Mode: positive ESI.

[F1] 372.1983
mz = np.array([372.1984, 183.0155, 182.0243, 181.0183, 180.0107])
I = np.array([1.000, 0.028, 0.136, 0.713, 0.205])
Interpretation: Ranked ion formulas (unconfirmed): C22H30NO2S+ (91% of fragment height). Observed at 830 s.

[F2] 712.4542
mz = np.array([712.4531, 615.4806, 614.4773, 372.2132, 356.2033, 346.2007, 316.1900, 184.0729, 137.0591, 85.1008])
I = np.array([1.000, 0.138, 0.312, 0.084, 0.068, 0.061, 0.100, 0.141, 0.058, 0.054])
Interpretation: Ranked ion formulas (unconfirmed): C38H67NO9P+ (88% of fragment height). Precursor loses H3PO4 to 614.4773. Small ions: 85.1008 C6H13+. Observed at 835 s.

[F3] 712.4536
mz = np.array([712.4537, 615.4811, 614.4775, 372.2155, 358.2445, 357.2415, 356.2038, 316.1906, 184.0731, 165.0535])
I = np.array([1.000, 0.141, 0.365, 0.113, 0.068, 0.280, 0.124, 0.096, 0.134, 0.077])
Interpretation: Precursor loses H3PO4 to 614.4775. Observed at 836 s.

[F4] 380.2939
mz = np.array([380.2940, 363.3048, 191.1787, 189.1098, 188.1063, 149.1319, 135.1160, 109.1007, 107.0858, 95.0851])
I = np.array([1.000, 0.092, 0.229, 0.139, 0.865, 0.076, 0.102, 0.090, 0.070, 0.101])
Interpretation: C26H38NO+; most likely C26H37NO as [M+H]+. No structure assigned. Observed at 836 s.
Annotated peaks: m/z 95.0851 C7H11+; m/z 107.0858 C8H11+; m/z 109.1007 C8H13+; m/z 135.1160 C10H15+; m/z 149.1319 C11H17+; m/z 188.1063 C12H14NO+; m/z 380.2940 C26H38NO+ (precursor)

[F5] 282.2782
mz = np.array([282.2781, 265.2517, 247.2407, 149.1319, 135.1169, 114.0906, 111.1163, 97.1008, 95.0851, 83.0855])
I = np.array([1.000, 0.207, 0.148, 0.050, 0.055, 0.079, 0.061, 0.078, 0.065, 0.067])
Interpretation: A weak lead: FA 18:1 amide, C18H35NO, [M+H]+. Observed at 839 s.
Annotated peaks: m/z 83.0855 C6H11+; m/z 95.0851 C7H11+; m/z 97.1008 C7H13+; m/z 111.1163 C8H15+; m/z 114.0906 C6H12NO+; m/z 135.1169 C10H15+; m/z 149.1319 C11H17+; m/z 247.2407 C18H31+; m/z 265.2517 C18H33O+; m/z 282.2781 C18H36NO+ (precursor)

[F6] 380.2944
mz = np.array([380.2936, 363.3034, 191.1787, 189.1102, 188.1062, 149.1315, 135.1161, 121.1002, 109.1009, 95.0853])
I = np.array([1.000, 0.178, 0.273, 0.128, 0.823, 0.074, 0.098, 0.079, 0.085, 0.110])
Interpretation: C26H38NO+; most likely C26H37NO as [M+H]+. No structure assigned. Observed at 839 s.
Annotated peaks: m/z 95.0853 C7H11+; m/z 109.1009 C8H13+; m/z 121.1002 C9H13+; m/z 135.1161 C10H15+; m/z 149.1315 C11H17+; m/z 188.1062 C12H14NO+; m/z 380.2936 C26H38NO+ (precursor)

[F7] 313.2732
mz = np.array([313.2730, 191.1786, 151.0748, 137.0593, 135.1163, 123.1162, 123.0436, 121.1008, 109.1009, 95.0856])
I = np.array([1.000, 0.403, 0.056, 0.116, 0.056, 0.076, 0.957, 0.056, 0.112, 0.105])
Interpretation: Best ion formula, uncertain: C19H37O3+. Observed at 839 s.

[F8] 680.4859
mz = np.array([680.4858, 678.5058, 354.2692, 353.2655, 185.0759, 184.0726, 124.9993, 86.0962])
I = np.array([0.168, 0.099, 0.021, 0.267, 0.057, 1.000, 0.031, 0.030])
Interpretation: C35H71NO9P+; most likely C35H70NO9P as [M+H]+. No structure assigned. Likely class: Glycerophospholipids. Observed at 841 s.
Annotated peaks: m/z 184.0726 C5H15NO4P+; m/z 680.4858 C35H71NO9P+ (precursor)

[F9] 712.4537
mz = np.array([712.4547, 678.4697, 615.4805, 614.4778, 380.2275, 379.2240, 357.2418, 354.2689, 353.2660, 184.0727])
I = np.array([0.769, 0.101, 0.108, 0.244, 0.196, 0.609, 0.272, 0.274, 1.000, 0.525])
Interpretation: A weak lead: PC 28:2;O, C36H68NO9P, [M+Na]+. Another ion of the same compound would help confirm this. Observed at 842 s.
Annotated peaks: m/z 614.4778 C36H65NNaO5+; m/z 712.4547 C36H68NNaO9P+ (precursor)

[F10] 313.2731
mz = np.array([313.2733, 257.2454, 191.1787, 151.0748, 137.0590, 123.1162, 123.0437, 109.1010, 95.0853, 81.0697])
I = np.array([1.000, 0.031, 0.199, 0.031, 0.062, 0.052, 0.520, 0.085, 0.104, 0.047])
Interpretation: Best ion formula, uncertain: C19H37O3+. Observed at 842 s.

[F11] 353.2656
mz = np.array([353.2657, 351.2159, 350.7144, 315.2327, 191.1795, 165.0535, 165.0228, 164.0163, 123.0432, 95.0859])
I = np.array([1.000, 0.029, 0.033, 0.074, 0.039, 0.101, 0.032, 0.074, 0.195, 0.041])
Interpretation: Best ion formula, uncertain: C19H38NaO4+. Another ion of the same compound would help confirm this. Observed at 842 s.

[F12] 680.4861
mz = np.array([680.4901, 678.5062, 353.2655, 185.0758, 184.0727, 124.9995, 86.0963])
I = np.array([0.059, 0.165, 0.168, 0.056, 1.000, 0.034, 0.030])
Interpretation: C35H71NO9P+; most likely C35H70NO9P as [M+H]+. No structure assigned. Likely class: Glycerophospholipids. Observed at 843 s.
Annotated peaks: m/z 184.0727 C5H15NO4P+; m/z 680.4901 C35H71NO9P+ (precursor)

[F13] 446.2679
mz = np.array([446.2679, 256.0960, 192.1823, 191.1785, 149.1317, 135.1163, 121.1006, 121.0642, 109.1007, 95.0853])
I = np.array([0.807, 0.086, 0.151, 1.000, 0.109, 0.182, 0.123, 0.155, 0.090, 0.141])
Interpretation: Ranked ion formulas (unconfirmed): C29H36NO3+ (91% of fragment height). Top candidate: [M+H]+ of C29H35NO3. Assuming C29H36NO3+: peaks explained: 256.0960 C15H14NO3+, 149.1317 C11H17+, 135.1163 C10H15+, 121.1006 C9H13+, 121.0642 C8H9O+, 109.1007 C8H13+, 95.0853 C7H11+. Observed at 846 s.

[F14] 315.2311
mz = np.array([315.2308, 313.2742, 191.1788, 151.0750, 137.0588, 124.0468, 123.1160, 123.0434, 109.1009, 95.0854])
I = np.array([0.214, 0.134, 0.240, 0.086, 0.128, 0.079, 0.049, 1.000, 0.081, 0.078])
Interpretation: C21H31O2+; most likely C21H30O2 as [M+H]+. No structure assigned. Observed at 846 s.
Possible structures for C21H30O2 [M+H]+ (probability): CC1=CCC2C(C)(C)CCCC2(C)C1Cc1cc(O)ccc1O (0.10); CC1CCC2C(C)(C)CCCC23Oc2ccc(O)cc2CC13C (0.05); CC1(C)CCCC2(C)C1CCC1(C)Oc3ccc(O)cc3CC12 (0.05); CC1(C)CCCC2(C)C1CCC1(C)Oc3cccc(O)c3CC12 (0.04); CC1CCC2=C(CCCC2(C)C)C1(C)Cc1cc(O)ccc1O (0.03); other (0.73)
Annotated peaks: m/z 95.0854 C7H11+; m/z 109.1009 C8H13+; m/z 123.0434 C7H7O2+; m/z 123.1160 C9H15+; m/z 137.0588 C8H9O2+; m/z 151.0750 C9H11O2+; m/z 315.2308 C21H31O2+ (precursor)

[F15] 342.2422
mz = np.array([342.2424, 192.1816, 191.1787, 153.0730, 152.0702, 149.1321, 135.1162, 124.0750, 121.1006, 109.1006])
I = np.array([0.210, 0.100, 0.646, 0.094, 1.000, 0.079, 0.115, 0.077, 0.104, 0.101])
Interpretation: C22H32NO2+; most likely C22H31NO2 as [M+H]+. No structure assigned. Likely class: Prenol lipids. Observed at 846 s.
Annotated peaks: m/z 109.1006 C8H13+; m/z 121.1006 C9H13+; m/z 124.0750 C7H10NO+; m/z 135.1162 C10H15+; m/z 149.1321 C11H17+; m/z 152.0702 C8H10NO2+; m/z 342.2424 C22H32NO2+ (precursor)

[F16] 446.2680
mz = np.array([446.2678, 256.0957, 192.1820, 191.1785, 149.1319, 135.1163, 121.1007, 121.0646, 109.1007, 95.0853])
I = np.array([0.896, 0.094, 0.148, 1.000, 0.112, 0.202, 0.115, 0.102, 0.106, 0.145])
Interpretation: Ranked ion formulas (unconfirmed): C29H36NO3+ (91% of fragment height). Top candidate: [M+H]+ of C29H35NO3. Assuming C29H36NO3+: fragment formulas: 256.0957 C15H14NO3+, 149.1319 C11H17+, 135.1163 C10H15+, 121.1007 C9H13+, 121.0646 C8H9O+, 109.1007 C8H13+, 95.0853 C7H11+. Observed at 848 s.

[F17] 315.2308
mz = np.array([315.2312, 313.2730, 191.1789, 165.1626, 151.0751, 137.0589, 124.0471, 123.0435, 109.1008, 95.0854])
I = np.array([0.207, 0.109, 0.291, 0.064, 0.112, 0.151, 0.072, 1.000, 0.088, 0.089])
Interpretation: C21H31O2+; most likely C21H30O2 as [M+H]+. No structure assigned. Observed at 848 s.
Possible structures for C21H30O2 [M+H]+ (probability): CC1=CCC2C(C)(C)CCCC2(C)C1Cc1cc(O)ccc1O (0.10); CC1CCC2C(C)(C)CCCC23Oc2ccc(O)cc2CC13C (0.05); CC1(C)CCCC2(C)C1CCC1(C)Oc3ccc(O)cc3CC12 (0.05); CC1(C)CCCC2(C)C1CCC1(C)Oc3cccc(O)c3CC12 (0.04); CC1CCC2=C(CCCC2(C)C)C1(C)Cc1cc(O)ccc1O (0.03); other (0.73)
Annotated peaks: m/z 95.0854 C7H11+; m/z 109.1008 C8H13+; m/z 123.0435 C7H7O2+; m/z 137.0589 C8H9O2+; m/z 151.0751 C9H11O2+; m/z 165.1626 C12H21+; m/z 315.2312 C21H31O2+ (precursor)

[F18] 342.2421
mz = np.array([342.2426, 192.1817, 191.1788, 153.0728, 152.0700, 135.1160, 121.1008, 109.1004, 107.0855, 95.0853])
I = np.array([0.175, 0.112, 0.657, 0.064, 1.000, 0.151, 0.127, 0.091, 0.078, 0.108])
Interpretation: C22H32NO2+; most likely C22H31NO2 as [M+H]+. No structure assigned. Likely class: Prenol lipids. Observed at 849 s.
Annotated peaks: m/z 95.0853 C7H11+; m/z 107.0855 C8H11+; m/z 109.1004 C8H13+; m/z 121.1008 C9H13+; m/z 135.1160 C10H15+; m/z 152.0700 C8H10NO2+; m/z 342.2426 C22H32NO2+ (precursor)

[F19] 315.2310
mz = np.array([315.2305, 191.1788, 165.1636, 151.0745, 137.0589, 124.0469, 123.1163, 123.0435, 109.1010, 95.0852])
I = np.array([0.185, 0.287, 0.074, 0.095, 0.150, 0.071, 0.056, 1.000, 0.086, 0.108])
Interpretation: C21H31O2+; most likely C21H30O2 as [M+H]+. No structure assigned. Observed at 849 s.
Possible structures for C21H30O2 [M+H]+ (probability): CC1=CCC2C(C)(C)CCCC2(C)C1Cc1cc(O)ccc1O (0.10); CC1CCC2C(C)(C)CCCC23Oc2ccc(O)cc2CC13C (0.05); CC1(C)CCCC2(C)C1CCC1(C)Oc3ccc(O)cc3CC12 (0.05); CC1(C)CCCC2(C)C1CCC1(C)Oc3cccc(O)c3CC12 (0.04); CC1CCC2=C(CCCC2(C)C)C1(C)Cc1cc(O)ccc1O (0.03); other (0.73)
Annotated peaks: m/z 95.0852 C7H11+; m/z 109.1010 C8H13+; m/z 123.0435 C7H7O2+; m/z 123.1163 C9H15+; m/z 137.0589 C8H9O2+; m/z 151.0745 C9H11O2+; m/z 165.1636 C12H21+; m/z 315.2305 C21H31O2+ (precursor)

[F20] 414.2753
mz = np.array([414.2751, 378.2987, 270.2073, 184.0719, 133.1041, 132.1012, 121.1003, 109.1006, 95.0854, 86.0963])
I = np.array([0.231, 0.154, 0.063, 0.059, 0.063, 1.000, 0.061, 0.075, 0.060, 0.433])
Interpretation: Ranked ion formulas (unconfirmed): C24H36N3O3+ (75% of fragment height). Precursor loses HCl to 378.2987. Small ions: 109.1006 C8H13+, 95.0854 C7H11+, 86.0963 C5H12N+. Observed at 850 s.

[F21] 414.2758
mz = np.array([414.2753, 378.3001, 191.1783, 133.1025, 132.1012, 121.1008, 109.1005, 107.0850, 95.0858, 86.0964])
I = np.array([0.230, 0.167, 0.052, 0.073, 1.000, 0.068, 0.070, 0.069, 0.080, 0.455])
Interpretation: Ranked ion formulas (unconfirmed): C22H41NO4P+ (88% of fragment height); C24H36N3O3+ (83% of fragment height). Precursor loses HCl to 378.3001. Small ions: 121.1008 C9H13+, 107.0850 C8H11+, 95.0858 C7H11+, 86.0964 C5H12N+. Observed at 851 s.

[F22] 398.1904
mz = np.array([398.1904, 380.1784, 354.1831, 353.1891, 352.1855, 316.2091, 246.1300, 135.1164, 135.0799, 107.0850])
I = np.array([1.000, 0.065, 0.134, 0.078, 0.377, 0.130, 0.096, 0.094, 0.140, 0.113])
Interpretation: Precursor loses H2O to 380.1784, CH2O2 to 352.1855. Small ions: 135.1164 C10H15+, 107.0850 C8H11+. Observed at 851 s.

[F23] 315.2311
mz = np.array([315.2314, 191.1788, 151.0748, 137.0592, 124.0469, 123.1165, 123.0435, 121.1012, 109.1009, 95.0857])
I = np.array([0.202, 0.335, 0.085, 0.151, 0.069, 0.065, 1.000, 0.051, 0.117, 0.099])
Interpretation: C21H31O2+; most likely C21H30O2 as [M+H]+. No structure assigned. Observed at 853 s.
Possible structures for C21H30O2 [M+H]+ (probability): CC1=CCC2C(C)(C)CCCC2(C)C1Cc1cc(O)ccc1O (0.10); CC1CCC2C(C)(C)CCCC23Oc2ccc(O)cc2CC13C (0.05); CC1(C)CCCC2(C)C1CCC1(C)Oc3ccc(O)cc3CC12 (0.05); CC1(C)CCCC2(C)C1CCC1(C)Oc3cccc(O)c3CC12 (0.04); CC1CCC2=C(CCCC2(C)C)C1(C)Cc1cc(O)ccc1O (0.03); other (0.73)
Annotated peaks: m/z 95.0857 C7H11+; m/z 109.1009 C8H13+; m/z 121.1012 C9H13+; m/z 123.0435 C7H7O2+; m/z 123.1165 C9H15+; m/z 137.0592 C8H9O2+; m/z 151.0748 C9H11O2+; m/z 315.2314 C21H31O2+ (precursor)

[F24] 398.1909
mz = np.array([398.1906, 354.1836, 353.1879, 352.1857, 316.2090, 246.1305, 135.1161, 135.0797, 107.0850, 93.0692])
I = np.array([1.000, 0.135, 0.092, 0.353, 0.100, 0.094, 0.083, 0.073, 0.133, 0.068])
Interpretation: Precursor loses CH2O2 to 352.1857. Small ions: 107.0850 C8H11+. Observed at 854 s.

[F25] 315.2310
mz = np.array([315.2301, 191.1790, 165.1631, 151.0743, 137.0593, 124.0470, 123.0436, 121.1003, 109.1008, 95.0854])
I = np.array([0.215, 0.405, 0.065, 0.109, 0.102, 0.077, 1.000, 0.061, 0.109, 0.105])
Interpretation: C21H31O2+; most likely C21H30O2 as [M+H]+. No structure assigned. Observed at 856 s.
Possible structures for C21H30O2 [M+H]+ (probability): CC1=CCC2C(C)(C)CCCC2(C)C1Cc1cc(O)ccc1O (0.10); CC1CCC2C(C)(C)CCCC23Oc2ccc(O)cc2CC13C (0.05); CC1(C)CCCC2(C)C1CCC1(C)Oc3ccc(O)cc3CC12 (0.05); CC1(C)CCCC2(C)C1CCC1(C)Oc3cccc(O)c3CC12 (0.04); CC1CCC2=C(CCCC2(C)C)C1(C)Cc1cc(O)ccc1O (0.03); other (0.73)
Annotated peaks: m/z 95.0854 C7H11+; m/z 109.1008 C8H13+; m/z 121.1003 C9H13+; m/z 123.0436 C7H7O2+; m/z 137.0593 C8H9O2+; m/z 151.0743 C9H11O2+; m/z 165.1631 C12H21+; m/z 315.2301 C21H31O2+ (precursor)

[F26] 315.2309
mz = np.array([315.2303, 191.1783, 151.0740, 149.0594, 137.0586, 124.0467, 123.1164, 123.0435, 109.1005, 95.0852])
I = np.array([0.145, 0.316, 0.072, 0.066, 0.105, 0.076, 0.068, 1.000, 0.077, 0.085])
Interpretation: C21H31O2+; most likely C21H30O2 as [M+H]+. No structure assigned. Observed at 858 s.
Possible structures for C21H30O2 [M+H]+ (probability): CC1=CCC2C(C)(C)CCCC2(C)C1Cc1cc(O)ccc1O (0.10); CC1CCC2C(C)(C)CCCC23Oc2ccc(O)cc2CC13C (0.05); CC1(C)CCCC2(C)C1CCC1(C)Oc3ccc(O)cc3CC12 (0.05); CC1(C)CCCC2(C)C1CCC1(C)Oc3cccc(O)c3CC12 (0.04); CC1CCC2=C(CCCC2(C)C)C1(C)Cc1cc(O)ccc1O (0.03); other (0.73)
Annotated peaks: m/z 95.0852 C7H11+; m/z 109.1005 C8H13+; m/z 123.0435 C7H7O2+; m/z 123.1164 C9H15+; m/z 137.0586 C8H9O2+; m/z 149.0594 C9H9O2+; m/z 151.0740 C9H11O2+; m/z 315.2303 C21H31O2+ (precursor)

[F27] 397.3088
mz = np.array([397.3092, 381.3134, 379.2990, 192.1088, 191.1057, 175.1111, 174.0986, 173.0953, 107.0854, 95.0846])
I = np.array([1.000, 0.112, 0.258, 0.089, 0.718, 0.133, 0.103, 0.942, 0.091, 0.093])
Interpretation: C27H41O2+; most likely C27H40O2 as [M+H]+. No structure assigned. Likely class: Steroids and steroid derivatives. Observed at 859 s.
Possible structures for C27H40O2 [M+H]+ (probability): CC(C)=CCCC(C)C1CCC2C3=C(CCC21C)C1(C)CCC(O)CC1=CC3=O (in silico) (0.13); other (0.87)
Annotated peaks: m/z 95.0846 C7H11+; m/z 107.0854 C8H11+; m/z 173.0953 C12H13O+; m/z 175.1111 C12H15O+; m/z 191.1057 C12H15O2+; m/z 379.2990 C27H39O+; m/z 397.3092 C27H41O2+ (precursor)

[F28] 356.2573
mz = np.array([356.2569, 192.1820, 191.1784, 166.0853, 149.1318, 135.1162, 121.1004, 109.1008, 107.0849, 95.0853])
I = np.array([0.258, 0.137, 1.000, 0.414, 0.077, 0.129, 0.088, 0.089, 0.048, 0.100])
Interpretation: C23H34NO2+; most likely C23H33NO2 as [M+H]+. No structure assigned. Observed at 862 s.
Possible structures for C23H33NO2 [M+H]+ (probability): CC1=CCCC2C1(C)CCC(C)C2(C)CC1=CC(=O)C(N(C)C)=CC1=O (0.09); CC1=CCCC2C1(C)CCC(C)C2(C)CC1=CC(=O)C=C(N(C)C)C1=O (0.08); CCNC1=CC(=O)C=C(CC2(C)C(C)CCC3(C)C(C)=CCCC32)C1=O (0.04); CCNC1=CC(=O)C(CC2(C)C(C)CCC3(C)C(C)=CCCC32)=CC1=O (0.04); other (0.75)
Annotated peaks: m/z 95.0853 C7H11+; m/z 107.0849 C8H11+; m/z 109.1008 C8H13+; m/z 121.1004 C9H13+; m/z 135.1162 C10H15+; m/z 149.1318 C11H17+; m/z 166.0853 C9H12NO2+; m/z 356.2569 C23H34NO2+ (precursor)

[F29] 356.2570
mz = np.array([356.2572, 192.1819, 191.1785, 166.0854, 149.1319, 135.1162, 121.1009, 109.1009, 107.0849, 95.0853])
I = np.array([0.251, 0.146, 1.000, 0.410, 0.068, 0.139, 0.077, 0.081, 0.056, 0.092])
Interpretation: C23H34NO2+; most likely C23H33NO2 as [M+H]+. No structure assigned. Observed at 864 s.
Possible structures for C23H33NO2 [M+H]+ (probability): CC1=CCCC2C1(C)CCC(C)C2(C)CC1=CC(=O)C(N(C)C)=CC1=O (0.09); CC1=CCCC2C1(C)CCC(C)C2(C)CC1=CC(=O)C=C(N(C)C)C1=O (0.08); CCNC1=CC(=O)C=C(CC2(C)C(C)CCC3(C)C(C)=CCCC32)C1=O (0.04); CCNC1=CC(=O)C(CC2(C)C(C)CCC3(C)C(C)=CCCC32)=CC1=O (0.04); other (0.75)
Annotated peaks: m/z 95.0853 C7H11+; m/z 107.0849 C8H11+; m/z 109.1009 C8H13+; m/z 121.1009 C9H13+; m/z 135.1162 C10H15+; m/z 149.1319 C11H17+; m/z 166.0854 C9H12NO2+; m/z 356.2572 C23H34NO2+ (precursor)

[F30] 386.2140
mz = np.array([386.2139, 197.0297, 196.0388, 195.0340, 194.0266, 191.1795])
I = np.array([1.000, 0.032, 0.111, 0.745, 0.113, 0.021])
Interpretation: Ranked ion formulas (unconfirmed): C23H32NO2S+ (100% of fragment height). Observed at 867 s.

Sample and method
Species: Smenospongia (sponge)
Study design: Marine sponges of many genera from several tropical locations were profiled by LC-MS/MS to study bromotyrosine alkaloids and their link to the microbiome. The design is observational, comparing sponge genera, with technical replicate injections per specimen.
This injection: method: C18 reversed phase, positive ESI, Bruker ImpactII Qq-TOF; setting: Florida Keys; material: frozen sponge tissue; extract: dichloromethane-methanol (1:1)
Title: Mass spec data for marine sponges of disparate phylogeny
